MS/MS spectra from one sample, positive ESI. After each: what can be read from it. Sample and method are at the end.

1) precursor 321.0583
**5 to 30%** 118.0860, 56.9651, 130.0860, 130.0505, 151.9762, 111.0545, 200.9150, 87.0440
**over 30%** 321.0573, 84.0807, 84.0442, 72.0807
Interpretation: Small ions: 130.0860 C6H12NO2+, 118.0860 C5H12NO2+, 87.0440 C4H7O2+, 84.0807 C5H10N+, 84.0442 C4H6NO+, 72.0807 C4H10N+. Possible markers: 84.0807 (lysine or pipecolate immonium), 84.0442 (glutamate or glutamine fragment). No formula scored well. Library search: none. Collision energy 27.5.

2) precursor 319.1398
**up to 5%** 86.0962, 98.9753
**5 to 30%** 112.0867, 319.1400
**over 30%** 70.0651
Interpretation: Ion formula probably C15H19N4O4+. This spectrum alone may not be enough to confirm it. (p = 0.79). Collision energy 27.5.
Assigned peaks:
m/z 70.0651 C4H8N+
m/z 112.0867 C5H10N3+
m/z 319.1400 C15H19N4O4+ precursor
Structure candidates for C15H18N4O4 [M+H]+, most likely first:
histidyltyrosine, NC(Cc1cnc[nH]1)C(=O)NC(Cc1ccc(O)cc1)C(=O)O 0.25
other 0.75

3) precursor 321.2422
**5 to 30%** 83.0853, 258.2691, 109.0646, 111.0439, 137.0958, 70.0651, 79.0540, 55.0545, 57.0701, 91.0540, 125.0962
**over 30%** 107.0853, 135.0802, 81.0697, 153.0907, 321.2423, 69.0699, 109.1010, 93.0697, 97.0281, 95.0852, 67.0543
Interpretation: Small ions: 137.0958 C9H13O+, 135.0802 C9H11O+, 125.0962 C8H13O+, 111.0439 C6H7O2+, 109.1010 C8H13+, 109.0646 C7H9O+, 107.0853 C8H11+, 97.0281 C5H5O2+, 95.0852 C7H11+, 93.0697 C7H9+, 91.0540 C7H7+, 83.0853 C6H11+, 81.0697 C6H9+, 79.0540 C6H7+, 70.0651 C4H8N+, 69.0699 C5H9+, 67.0543 C5H7+, 57.0701 C4H9+, 55.0545 C4H7+. Possible markers: 91.0540 (benzyl or tropylium), 70.0651 (proline immonium). No formula scored well. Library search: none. Collision energy 27.5.

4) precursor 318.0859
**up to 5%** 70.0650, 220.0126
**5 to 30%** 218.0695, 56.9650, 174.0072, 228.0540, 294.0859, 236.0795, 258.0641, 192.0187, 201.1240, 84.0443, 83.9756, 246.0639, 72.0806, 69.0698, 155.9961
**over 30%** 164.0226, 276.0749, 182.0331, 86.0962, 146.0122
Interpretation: Neutral losses: C2H2O to 276.0749, C2H4O2 to 258.0641. Small ions: 86.0962 C5H12N+, 84.0443 C4H6NO+, 72.0806 C4H10N+, 69.0698 C5H9+. Possible markers: 86.0962 (leucine or isoleucine immonium). No formula scored well. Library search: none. Collision energy 27.5.

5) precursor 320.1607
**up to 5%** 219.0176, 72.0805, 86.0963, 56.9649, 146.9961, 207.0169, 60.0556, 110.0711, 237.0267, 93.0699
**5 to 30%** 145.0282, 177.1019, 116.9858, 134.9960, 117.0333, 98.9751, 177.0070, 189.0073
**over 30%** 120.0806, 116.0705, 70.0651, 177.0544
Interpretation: Ion formula probably C16H22N3O4+. Likely class: Carboxylic acids and derivatives. (p = 0.57). Collision energy 27.5.
Assigned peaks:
m/z 70.0651 C4H8N+
m/z 72.0805 C4H10N+
m/z 86.0963 C5H12N+
m/z 116.0705 C5H10NO2+
m/z 117.0333 C8H5O+
m/z 120.0806 C8H10N+
m/z 145.0282 C9H5O2+
m/z 177.0544 C10H9O3+
m/z 177.1019 C10H13N2O+
Structure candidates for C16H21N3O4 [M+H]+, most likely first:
Gly-Phe-Pro, NCC(=O)NC(Cc1ccccc1)C(=O)N1CCCC1C(=O)O 0.32
Phe-Gly-Pro, NC(Cc1ccccc1)C(=O)NCC(=O)N1CCCC1C(=O)O 0.15
Phe-Pro-Gly, NC(Cc1ccccc1)C(=O)N1CCCC1C(=O)NCC(=O)O 0.04
other 0.49

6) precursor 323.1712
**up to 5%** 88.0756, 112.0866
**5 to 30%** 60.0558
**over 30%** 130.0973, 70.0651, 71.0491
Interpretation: Ion C15H23N4O4+, likely [M+H]+ of C15H22N4O4; structure open. (p = 0.88). Collision energy 27.5.
Assigned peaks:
m/z 70.0651 C4H8N+
m/z 71.0491 C4H7O+
m/z 88.0756 C4H10NO+
m/z 130.0973 C5H12N3O+
Structure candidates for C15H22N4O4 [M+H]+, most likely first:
Monamidocin, NC(N)=NCCCC(O)C(=O)NC(Cc1ccccc1)C(=O)O 0.42
other 0.58

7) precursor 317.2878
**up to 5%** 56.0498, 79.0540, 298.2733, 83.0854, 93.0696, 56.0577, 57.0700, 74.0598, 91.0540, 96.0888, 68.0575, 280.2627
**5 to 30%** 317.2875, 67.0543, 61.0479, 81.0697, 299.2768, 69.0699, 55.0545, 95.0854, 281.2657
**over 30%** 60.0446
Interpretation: Small ions: 95.0854 C7H11+, 81.0697 C6H9+, 69.0699 C5H9+, 67.0543 C5H7+, 60.0446 C2H6NO+, 55.0545 C4H7+. No formula scored well. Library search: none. Collision energy 27.5.

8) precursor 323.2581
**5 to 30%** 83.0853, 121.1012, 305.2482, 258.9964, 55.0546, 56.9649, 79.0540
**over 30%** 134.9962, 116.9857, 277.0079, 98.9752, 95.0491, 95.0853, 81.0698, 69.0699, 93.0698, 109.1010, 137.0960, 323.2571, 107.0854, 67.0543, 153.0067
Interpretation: Ion C20H35O3+, likely [M+H]+ of C20H34O3; structure open. (p = 0.91). Collision energy 27.5.
Assigned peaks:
m/z 55.0546 C4H7+
m/z 67.0543 C5H7+
m/z 69.0699 C5H9+
m/z 79.0540 C6H7+
m/z 81.0698 C6H9+
m/z 83.0853 C6H11+
m/z 93.0698 C7H9+
m/z 95.0491 C6H7O+
m/z 95.0853 C7H11+
m/z 107.0854 C8H11+
m/z 109.1010 C8H13+
m/z 121.1012 C9H13+
m/z 137.0960 C9H13O+
m/z 323.2571 C20H35O3+ precursor

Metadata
Organism listed for the study: Triticum aestivum
Mass spectrometer: Q Exactive
Title: Reference metabolome of Triticum aestivum, several tissues, redundant spectra removed
